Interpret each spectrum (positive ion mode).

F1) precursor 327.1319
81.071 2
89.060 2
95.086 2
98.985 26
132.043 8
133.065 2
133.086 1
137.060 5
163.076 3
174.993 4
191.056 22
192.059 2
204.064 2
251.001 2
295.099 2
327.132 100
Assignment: Ion formula probably C16H20N2NaO4+. RT 599 s.
Fragment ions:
  81.071 C6H9+
  95.086 C7H11+
  132.043 C6H7NNaO+
  133.065 C9H9O+
  137.060 C8H9O2+
  163.076 C10H11O2+
  191.056 C8H10NNaO3+•
  204.064 C9H11NNaO3+
  327.132 precursor
Chance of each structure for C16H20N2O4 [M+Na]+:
  Tomaymycin, CC=C1CC2C(OC)Nc3cc(O)c(OC)cc3C(=O)N2C1 0.22
  something else 0.78

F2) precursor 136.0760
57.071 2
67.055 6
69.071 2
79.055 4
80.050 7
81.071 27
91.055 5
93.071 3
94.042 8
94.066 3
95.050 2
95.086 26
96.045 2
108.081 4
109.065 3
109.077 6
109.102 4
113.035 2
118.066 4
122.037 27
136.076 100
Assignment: Ion formula C8H10NO+; adduct and structure open. RT 599 s.
Fragment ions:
  67.055 C5H7+
  69.071 C5H9+
  79.055 C6H7+
  80.050 C5H6N+
  81.071 C6H9+
  91.055 C7H7+
  93.071 C7H9+
  94.042 C6H6O+•
  94.066 C6H8N+
  95.050 C6H7O+
  96.045 C5H6NO+
  108.081 C7H10N+
  109.065 C7H9O+
  118.066 C8H8N+
  136.076 precursor

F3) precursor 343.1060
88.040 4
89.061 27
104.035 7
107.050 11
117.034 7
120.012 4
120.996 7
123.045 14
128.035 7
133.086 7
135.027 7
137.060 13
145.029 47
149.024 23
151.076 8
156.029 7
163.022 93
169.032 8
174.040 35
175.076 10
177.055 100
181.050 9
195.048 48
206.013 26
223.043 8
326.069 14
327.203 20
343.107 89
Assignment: Likely formula C16H20N2O4 ([M+K]+, ion C16H20KN2O4+). This ion alone may not settle the call. RT 600 s.
Fragment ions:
  88.040 C3H6NO2+
  104.035 C3H6NO3+
  107.050 C7H7O+
  117.034 C8H5O+
  123.045 C7H7O2+
  128.035 C5H6NO3+
  137.060 C8H9O2+
  145.029 C9H5O2+
  149.024 C8H5O3+
  151.076 C9H11O2+
  156.029 C6H6NO4+
  175.076 C11H11O2+
  177.055 C10H9O3+
  181.050 C9H9O4+
  343.107 precursor

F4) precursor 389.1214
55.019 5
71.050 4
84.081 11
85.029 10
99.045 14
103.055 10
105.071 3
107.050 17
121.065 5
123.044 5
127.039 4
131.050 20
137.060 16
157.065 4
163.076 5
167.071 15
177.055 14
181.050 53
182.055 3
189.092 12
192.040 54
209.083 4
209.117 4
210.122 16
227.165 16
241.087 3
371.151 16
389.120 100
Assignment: Low-mass fragments fit 131.050 C9H7O+, 121.065 C8H9O+, 107.050 C7H7O+, 105.071 C8H9+, 103.055 C8H7+, 99.045 C5H7O2+, 85.029 C4H5O2+, 84.081 C5H10N+, 71.050 C4H7O+. RT 600 s.

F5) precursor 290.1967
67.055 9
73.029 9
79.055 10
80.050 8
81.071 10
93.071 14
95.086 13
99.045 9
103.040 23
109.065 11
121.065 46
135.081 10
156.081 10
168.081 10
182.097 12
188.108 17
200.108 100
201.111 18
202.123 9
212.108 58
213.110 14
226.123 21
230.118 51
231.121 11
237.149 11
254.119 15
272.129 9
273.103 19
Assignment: Low-mass fragments fit 103.040 C4H7O3+, 99.045 C5H7O2+, 95.086 C7H11+, 81.071 C6H9+, 80.050 C5H6N+, 79.055 C6H7+, 73.029 C3H5O2+, 67.055 C5H7+. RT 600 s.

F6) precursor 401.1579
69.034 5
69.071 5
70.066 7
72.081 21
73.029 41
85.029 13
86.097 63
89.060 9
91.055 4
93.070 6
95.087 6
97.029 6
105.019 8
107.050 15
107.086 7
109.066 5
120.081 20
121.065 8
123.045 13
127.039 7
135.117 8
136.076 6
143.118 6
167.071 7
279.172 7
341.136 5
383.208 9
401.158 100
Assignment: Low-mass fragments fit 136.076 C8H10NO+, 135.117 C10H15+, 127.039 C6H7O3+, 123.045 C7H7O2+, 121.065 C8H9O+, 120.081 C8H10N+, 109.066 C7H9O+, 107.086 C8H11+, 107.050 C7H7O+, 105.019 C3H5O4+, 97.029 C5H5O2+, 93.070 C7H9+, 91.055 C7H7+, 89.060 C4H9O2+, 86.097 C5H12N+, 85.029 C4H5O2+, 73.029 C3H5O2+, 72.081 C4H10N+, 70.066 C4H8N+, 69.034 C4H5O+. RT 600 s.

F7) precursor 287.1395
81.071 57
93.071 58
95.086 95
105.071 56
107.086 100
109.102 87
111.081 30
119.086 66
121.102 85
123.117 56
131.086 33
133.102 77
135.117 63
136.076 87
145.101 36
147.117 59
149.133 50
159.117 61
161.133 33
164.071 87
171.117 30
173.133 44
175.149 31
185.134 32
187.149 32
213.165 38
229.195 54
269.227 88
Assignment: Ion formula C16H19N2O3+; adduct and structure open. This scan alone may not settle the call. RT 601 s.
Fragment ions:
  81.071 C6H9+
  93.071 C7H9+
  95.086 C7H11+
  105.071 C8H9+
  107.086 C8H11+
  109.102 C8H13+
  111.081 C7H11O+
  119.086 C9H11+
  121.102 C9H13+
  123.117 C9H15+
  131.086 C10H11+
  133.102 C10H13+
  135.117 C10H15+
  136.076 C8H10NO+
  145.101 C11H13+
  147.117 C11H15+
  159.117 C12H15+
  161.133 C12H17+
  164.071 C9H10NO2+
  171.117 C13H15+
  173.133 C13H17+
  175.149 C13H19+
  185.134 C14H17+
  187.149 C14H19+

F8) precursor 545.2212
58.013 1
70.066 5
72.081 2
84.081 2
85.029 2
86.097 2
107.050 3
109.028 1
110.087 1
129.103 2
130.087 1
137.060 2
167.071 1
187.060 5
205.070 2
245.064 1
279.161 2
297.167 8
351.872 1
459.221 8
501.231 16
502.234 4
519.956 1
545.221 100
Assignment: Precursor loses C3H2O3 to 459.221. Low-mass fragments fit 130.087 C6H12NO2+, 129.103 C6H13N2O+, 107.050 C7H7O+, 86.097 C5H12N+, 85.029 C4H5O2+, 84.081 C5H10N+, 72.081 C4H10N+, 70.066 C4H8N+. RT 601 s.

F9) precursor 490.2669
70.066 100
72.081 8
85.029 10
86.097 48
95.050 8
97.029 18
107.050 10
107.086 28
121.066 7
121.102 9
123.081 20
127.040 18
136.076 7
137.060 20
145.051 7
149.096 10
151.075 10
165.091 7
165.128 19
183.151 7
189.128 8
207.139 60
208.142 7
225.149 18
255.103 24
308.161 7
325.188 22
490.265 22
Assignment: Ion formula probably C24H36N5O6+. The call may need more than this one scan. RT 601 s.
Fragment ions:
  70.066 C4H8N+
  72.081 C4H10N+
  85.029 C4H5O2+
  86.097 C5H12N+
  95.050 C6H7O+
  97.029 C5H5O2+
  107.050 C7H7O+
  107.086 C8H11+
  121.066 C8H9O+
  121.102 C9H13+
  123.081 C8H11O+
  127.040 C6H7O3+
  136.076 C8H10NO+
  137.060 C8H9O2+
  145.051 C6H9O4+
  149.096 C10H13O+
  165.091 C10H13O2+
  165.128 C11H17O+
  183.151 C10H19N2O+
  189.128 C13H17O+
  207.139 C13H19O2+
  255.103 C16H15O3+
  490.265 precursor
Chance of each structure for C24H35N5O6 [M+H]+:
  CC(C)C(NC(=O)C(Cc1ccccc1)NC(=O)C1CCCN1)C(=O)NC(CCC(N)=O)C(=O)O (in silico) 0.12
  something else 0.88

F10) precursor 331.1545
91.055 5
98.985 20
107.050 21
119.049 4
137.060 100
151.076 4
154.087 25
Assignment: Ion formula probably C19H23O5+. This ion alone may not settle the call. RT 601 s.
Fragment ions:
  91.055 C7H7+
  107.050 C7H7O+
  119.049 C8H7O+
  137.060 C8H9O2+
  151.076 C9H11O2+

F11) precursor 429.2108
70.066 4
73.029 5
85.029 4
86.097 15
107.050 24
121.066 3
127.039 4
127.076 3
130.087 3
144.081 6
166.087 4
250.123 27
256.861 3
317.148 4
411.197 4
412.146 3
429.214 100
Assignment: Low-mass fragments fit 144.081 C10H10N+, 130.087 C6H12NO2+, 127.076 C7H11O2+, 107.050 C7H7O+, 86.097 C5H12N+, 85.029 C4H5O2+, 73.029 C3H5O2+, 70.066 C4H8N+. RT 602 s.

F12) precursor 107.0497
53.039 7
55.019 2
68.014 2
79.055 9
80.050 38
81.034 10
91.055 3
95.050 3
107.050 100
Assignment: Ion formula C7H7O+; adduct and structure open. RT 602 s.

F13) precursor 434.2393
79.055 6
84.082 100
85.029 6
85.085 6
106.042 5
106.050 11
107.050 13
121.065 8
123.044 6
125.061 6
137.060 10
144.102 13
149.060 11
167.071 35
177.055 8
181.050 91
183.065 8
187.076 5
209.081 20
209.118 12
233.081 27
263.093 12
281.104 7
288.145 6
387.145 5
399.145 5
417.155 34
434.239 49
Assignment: Ion formula probably C20H36NO9+. This ion alone may not settle the call. RT 603 s.
Fragment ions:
  79.055 C6H7+
  84.082 C5H10N+
  85.029 C4H5O2+
  106.050 C3H8NO3+
  107.050 C7H7O+
  121.065 C8H9O+
  123.044 C7H7O2+
  125.061 C7H9O2+
  137.060 C8H9O2+
  144.102 C7H14NO2+
  149.060 C9H9O2+
  167.071 C9H11O3+
  177.055 C10H9O3+
  181.050 C9H9O4+
  183.065 C9H11O4+
  187.076 C12H11O2+
  209.081 C11H13O4+
  209.118 C12H17O3+
  233.081 C13H13O4+
  434.239 precursor

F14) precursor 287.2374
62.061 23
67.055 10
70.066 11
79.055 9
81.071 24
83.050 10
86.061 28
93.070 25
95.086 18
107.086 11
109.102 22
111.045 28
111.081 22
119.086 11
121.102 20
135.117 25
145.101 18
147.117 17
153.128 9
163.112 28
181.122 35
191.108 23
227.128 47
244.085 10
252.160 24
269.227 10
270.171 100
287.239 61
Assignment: Precursor loses H2O to 269.227. Low-mass fragments fit 153.128 C10H17O+, 121.102 C9H13+, 119.086 C9H11+, 111.081 C7H11O+, 109.102 C8H13+, 107.086 C8H11+, 95.086 C7H11+, 93.070 C7H9+, 86.061 C4H8NO+, 83.050 C5H7O+, 81.071 C6H9+, 79.055 C6H7+, 62.061 C2H8NO+. RT 603 s.

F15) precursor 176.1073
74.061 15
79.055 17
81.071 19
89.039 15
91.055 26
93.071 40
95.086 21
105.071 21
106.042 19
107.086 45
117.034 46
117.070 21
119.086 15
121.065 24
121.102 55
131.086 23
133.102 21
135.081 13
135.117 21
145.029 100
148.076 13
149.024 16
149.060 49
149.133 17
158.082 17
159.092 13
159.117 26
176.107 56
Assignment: Ion formula probably C11H14NO+. RT 604 s.
Fragment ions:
  74.061 C3H8NO+
  79.055 C6H7+
  81.071 C6H9+
  89.039 C7H5+
  91.055 C7H7+
  93.071 C7H9+
  95.086 C7H11+
  105.071 C8H9+
  106.042 C7H6O+•
  107.086 C8H11+
  117.034 C8H5O+
  117.070 C9H9+
  119.086 C9H11+
  121.065 C8H9O+
  121.102 C9H13+
  131.086 C10H11+
  133.102 C10H13+
  135.081 C9H11O+
  148.076 C9H10NO+
  176.107 precursor

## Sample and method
Organism or sample type: Cyrtopodium glutiniferum
MS platform: Q Exactive Plus
Study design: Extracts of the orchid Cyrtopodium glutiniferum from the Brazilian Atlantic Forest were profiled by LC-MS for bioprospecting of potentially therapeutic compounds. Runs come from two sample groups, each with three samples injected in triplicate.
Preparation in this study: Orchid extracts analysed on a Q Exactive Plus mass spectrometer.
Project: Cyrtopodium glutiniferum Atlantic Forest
